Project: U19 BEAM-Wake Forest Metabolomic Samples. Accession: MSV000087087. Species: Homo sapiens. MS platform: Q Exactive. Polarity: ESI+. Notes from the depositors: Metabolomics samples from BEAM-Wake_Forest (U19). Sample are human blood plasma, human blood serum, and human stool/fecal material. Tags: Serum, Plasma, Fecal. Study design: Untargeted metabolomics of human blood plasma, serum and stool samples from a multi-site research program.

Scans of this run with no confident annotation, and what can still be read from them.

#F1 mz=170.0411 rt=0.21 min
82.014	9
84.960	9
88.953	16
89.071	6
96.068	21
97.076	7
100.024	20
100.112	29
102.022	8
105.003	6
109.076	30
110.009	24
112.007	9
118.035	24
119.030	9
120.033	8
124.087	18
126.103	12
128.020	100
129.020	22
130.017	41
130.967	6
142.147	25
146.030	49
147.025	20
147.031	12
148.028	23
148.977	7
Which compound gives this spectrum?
Formula: undetermined. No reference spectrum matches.

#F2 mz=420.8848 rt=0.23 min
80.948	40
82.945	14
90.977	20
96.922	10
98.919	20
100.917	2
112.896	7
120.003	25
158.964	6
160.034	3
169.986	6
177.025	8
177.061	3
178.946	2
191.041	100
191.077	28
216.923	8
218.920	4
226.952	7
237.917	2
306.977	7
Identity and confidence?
Likely inorganic or metal-containing ion. Confidence 0.80.

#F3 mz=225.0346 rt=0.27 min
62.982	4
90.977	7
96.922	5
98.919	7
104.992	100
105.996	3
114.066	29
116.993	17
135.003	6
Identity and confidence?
Formula candidates: C7H14O4PS+, score 0.19. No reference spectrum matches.

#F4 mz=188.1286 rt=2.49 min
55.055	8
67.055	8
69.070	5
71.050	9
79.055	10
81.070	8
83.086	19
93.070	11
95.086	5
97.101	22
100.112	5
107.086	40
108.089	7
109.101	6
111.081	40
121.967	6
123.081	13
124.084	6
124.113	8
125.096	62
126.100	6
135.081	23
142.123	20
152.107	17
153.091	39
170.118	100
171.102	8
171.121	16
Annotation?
Tentatively 9-amino-9-oxononanoic acid, NC(=O)CCCCCCCC(=O)O (C9H17NO3, [M+H]+). Class: Fatty Acyls. Confidence 0.50.
Annotated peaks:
  m/z 171.102 C9H15O3+
  m/z 170.118 C9H16NO2+
  m/z 153.091 C9H13O2+
  m/z 152.107 C9H14NO+
  m/z 142.123 C8H16NO+
  m/z 135.081 C9H11O+
  m/z 125.096 C8H13O+
  m/z 124.113 C8H14N+
  m/z 123.081 C8H11O+
  m/z 111.081 C7H11O+
  m/z 109.101 C8H13+
  m/z 107.086 C8H11+
  m/z 100.112 C6H14N+
  m/z 97.101 C7H13+
  m/z 95.086 C7H11+
  m/z 93.070 C7H9+
  m/z 83.086 C6H11+
  m/z 81.070 C6H9+
  m/z 79.055 C6H7+
  m/z 71.050 C4H7O+
  m/z 69.070 C5H9+
  m/z 67.055 C5H7+
  m/z 55.055 C4H7+
Structure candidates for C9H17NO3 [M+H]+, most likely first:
  9-amino-9-oxononanoic acid, NC(=O)CCCCCCCC(=O)O (0.50)
  8-amino-7-oxononanoic acid, CC(N)C(=O)CCCCCC(=O)O (0.07)
  8-amino-2-methyl-8-oxooctanoic acid, CC(CCCCCC(N)=O)C(=O)O (0.05)
  other (0.38)

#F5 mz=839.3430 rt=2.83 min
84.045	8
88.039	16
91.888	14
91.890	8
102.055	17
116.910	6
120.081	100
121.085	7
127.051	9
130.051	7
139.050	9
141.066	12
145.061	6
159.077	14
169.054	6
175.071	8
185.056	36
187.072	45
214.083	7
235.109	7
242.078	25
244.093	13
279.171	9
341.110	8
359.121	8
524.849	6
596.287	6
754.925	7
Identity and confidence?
Fragments with one fitting formula: 159.077 C6H11N2O3+, 145.061 C5H9N2O3+, 141.066 C6H9N2O2+, 139.050 C6H7N2O2+, 130.051 C5H8NO3+, 127.051 C5H7N2O2+, 120.081 C8H10N+, 102.055 C4H8NO2+, 88.039 C3H6NO2+, 84.045 C4H6NO+. Commonly read as 120.081 (phenylalanine immonium), though other structures fit. Formula: undetermined. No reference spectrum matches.

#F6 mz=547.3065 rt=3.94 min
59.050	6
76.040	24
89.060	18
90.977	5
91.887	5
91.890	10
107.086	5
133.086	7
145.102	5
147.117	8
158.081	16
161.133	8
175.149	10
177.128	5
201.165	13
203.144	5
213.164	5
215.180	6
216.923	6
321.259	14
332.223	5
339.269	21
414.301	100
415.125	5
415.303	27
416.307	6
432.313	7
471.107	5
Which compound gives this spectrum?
Best ion formula, uncertain: C26H47N2O8S+.

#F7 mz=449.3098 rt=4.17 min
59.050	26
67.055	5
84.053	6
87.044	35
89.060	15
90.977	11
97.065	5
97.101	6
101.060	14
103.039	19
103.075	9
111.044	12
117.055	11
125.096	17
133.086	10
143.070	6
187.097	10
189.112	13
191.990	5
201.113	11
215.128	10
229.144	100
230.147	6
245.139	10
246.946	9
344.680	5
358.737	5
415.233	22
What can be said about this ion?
Best ion formula, uncertain: C26H42NO5+. The selected precursor is its M+1 isotope peak. Confidence 0.78.

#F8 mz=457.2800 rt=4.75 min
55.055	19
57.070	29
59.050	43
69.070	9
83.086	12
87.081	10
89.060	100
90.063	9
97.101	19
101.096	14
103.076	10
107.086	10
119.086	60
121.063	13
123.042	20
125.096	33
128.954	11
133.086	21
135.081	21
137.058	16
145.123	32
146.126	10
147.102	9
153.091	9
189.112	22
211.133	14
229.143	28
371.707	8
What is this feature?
Best ion formula, uncertain: C24H41O8+. Confidence 0.70.
Annotated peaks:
  m/z 229.143 C12H21O4+
  m/z 211.133 C12H19O3+
  m/z 189.112 C9H17O4+
  m/z 153.091 C9H13O2+
  m/z 147.102 C7H15O3+
  m/z 145.123 C8H17O2+
  m/z 135.081 C9H11O+
  m/z 133.086 C6H13O3+
  m/z 125.096 C8H13O+
  m/z 119.086 C9H11+
  m/z 107.086 C8H11+
  m/z 103.076 C5H11O2+
  m/z 101.096 C6H13O+
  m/z 97.101 C7H13+
  m/z 89.060 C4H9O2+
  m/z 87.081 C5H11O+
  m/z 83.086 C6H11+
  m/z 69.070 C5H9+
  m/z 59.050 C3H7O+
  m/z 57.070 C4H9+
  m/z 55.055 C4H7+
